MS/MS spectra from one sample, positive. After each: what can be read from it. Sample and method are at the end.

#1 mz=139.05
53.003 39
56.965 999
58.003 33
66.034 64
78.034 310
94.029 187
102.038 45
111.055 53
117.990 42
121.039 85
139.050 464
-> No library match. Formula: undetermined. By mass alone: 111.055 C5H7N2O+, 94.029 C5H4NO+, 78.034 C5H4N+, 66.034 C4H4N+. Retention 8.2 min.

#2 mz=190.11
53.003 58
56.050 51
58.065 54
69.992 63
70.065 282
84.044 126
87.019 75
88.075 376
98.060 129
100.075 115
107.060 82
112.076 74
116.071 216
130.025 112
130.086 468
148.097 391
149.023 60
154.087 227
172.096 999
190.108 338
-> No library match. Formula: undetermined. By mass alone: 107.060 C6H7N2+, 70.065 C4H8N+, 58.065 C3H8N+, 56.050 C3H6N+. Retention 8.2 min.

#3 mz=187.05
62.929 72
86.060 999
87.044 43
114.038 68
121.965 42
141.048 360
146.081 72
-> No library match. Formula: undetermined. Retention 8.3 min.

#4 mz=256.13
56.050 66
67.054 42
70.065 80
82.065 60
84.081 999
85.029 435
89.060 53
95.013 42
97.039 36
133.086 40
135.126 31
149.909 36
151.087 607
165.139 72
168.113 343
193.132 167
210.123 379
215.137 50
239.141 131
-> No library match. Formula: undetermined. By mass alone: 168.113 C8H14N3O+, 151.087 C8H11N2O+, 89.060 C4H9O2+, 85.029 C4H5O2+, 84.081 C5H10N+, 70.065 C4H8N+, 56.050 C3H6N+. Retention 8.1 min.

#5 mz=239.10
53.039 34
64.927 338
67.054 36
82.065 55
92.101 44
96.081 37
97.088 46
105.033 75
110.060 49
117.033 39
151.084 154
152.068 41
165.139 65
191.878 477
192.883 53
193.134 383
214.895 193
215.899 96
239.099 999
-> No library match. Formula: undetermined. By mass alone: 110.060 C6H8NO+, 96.081 C6H10N+, 82.065 C5H8N+, 67.054 C5H7+, 53.039 C4H5+. Retention 8.1 min.

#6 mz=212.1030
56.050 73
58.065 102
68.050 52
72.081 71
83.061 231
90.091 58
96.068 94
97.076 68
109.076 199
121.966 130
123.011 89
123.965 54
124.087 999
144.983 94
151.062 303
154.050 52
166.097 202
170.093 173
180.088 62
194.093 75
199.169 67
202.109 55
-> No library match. Formula: undetermined. By mass alone: 170.093 C7H12N3O2+, 166.097 C8H12N3O+, 154.050 C7H8NO3+, 124.087 C6H10N3+, 109.076 C6H9N2+, 97.076 C5H9N2+, 90.091 C4H12NO+, 83.061 C4H7N2+, 72.081 C4H10N+, 68.050 C4H6N+, 58.065 C3H8N+, 56.050 C3H6N+. Retention 8.0 min.

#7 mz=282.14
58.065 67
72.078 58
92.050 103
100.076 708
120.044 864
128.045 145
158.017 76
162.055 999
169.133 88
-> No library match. Formula: undetermined. By mass alone: 58.065 C3H8N+. Retention 8.0 min.

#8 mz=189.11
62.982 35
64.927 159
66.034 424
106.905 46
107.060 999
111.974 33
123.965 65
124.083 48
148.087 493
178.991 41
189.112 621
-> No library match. Formula: undetermined. By mass alone: 107.060 C6H7N2+, 66.034 C4H4N+. Retention 8.2 min.

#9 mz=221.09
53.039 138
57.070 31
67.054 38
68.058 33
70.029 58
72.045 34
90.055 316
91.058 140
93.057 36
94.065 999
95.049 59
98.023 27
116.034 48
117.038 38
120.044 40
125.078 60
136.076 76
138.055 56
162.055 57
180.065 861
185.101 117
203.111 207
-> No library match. Formula: undetermined. By mass alone: 138.055 C7H8NO2+, 136.076 C8H10NO+, 95.049 C6H7O+, 94.065 C6H8N+, 90.055 C3H8NO2+, 70.029 C3H4NO+, 53.039 C4H5+. Retention 8.1 min.

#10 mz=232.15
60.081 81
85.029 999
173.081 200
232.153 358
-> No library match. Formula: undetermined. Retention 8.3 min.

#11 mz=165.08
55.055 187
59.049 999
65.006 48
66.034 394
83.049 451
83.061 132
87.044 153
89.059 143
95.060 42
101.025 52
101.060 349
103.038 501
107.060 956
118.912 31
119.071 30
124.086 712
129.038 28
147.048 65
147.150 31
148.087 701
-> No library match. Formula: undetermined. By mass alone: 89.059 C4H9O2+, 59.049 C3H7O+, 55.055 C4H7+. Retention 8.2 min.

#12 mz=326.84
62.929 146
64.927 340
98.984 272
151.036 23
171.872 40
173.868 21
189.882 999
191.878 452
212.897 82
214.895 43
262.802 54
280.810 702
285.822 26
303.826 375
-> Likely inorganic or metal-containing ion. Retention 7.9 min.

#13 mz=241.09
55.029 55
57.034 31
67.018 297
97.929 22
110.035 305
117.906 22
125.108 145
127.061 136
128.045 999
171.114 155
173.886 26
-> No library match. Formula: undetermined. By mass alone: 67.018 C4H3O+, 55.029 C2H3N2+. Retention 7.9 min.

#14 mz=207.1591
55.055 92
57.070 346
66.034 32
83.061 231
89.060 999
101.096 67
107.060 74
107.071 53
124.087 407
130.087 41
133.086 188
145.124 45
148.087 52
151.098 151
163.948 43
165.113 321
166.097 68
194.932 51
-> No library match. Formula: undetermined. By mass alone: 151.098 C7H11N4+, 148.087 C8H10N3+, 133.086 C6H13O3+, 124.087 C6H10N3+, 107.071 C4H11O3+, 107.060 C6H7N2+, 101.096 C6H13O+, 89.060 C4H9O2+, 83.061 C4H7N2+, 57.070 C4H9+. Retention 8.0 min.

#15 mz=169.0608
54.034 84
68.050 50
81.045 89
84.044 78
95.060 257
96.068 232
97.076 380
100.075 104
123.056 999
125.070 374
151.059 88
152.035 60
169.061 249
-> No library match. Formula: undetermined. By mass alone: 123.056 C6H7N2O+, 97.076 C5H9N2+, 95.060 C5H7N2+, 84.044 C4H6NO+, 81.045 C4H5N2+, 54.034 C3H4N+. Retention 8.0 min.

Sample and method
Organism or sample type: Homo sapiens
Instrument: Q Exactive
Material: urine
Extract: chloroform/methanol/water (1:3:1)
Smoking: NonSmoker
Clinical group: resistant hypertension patients
Method: pHILIC, Q Exactive, positive mode MS/MS
Data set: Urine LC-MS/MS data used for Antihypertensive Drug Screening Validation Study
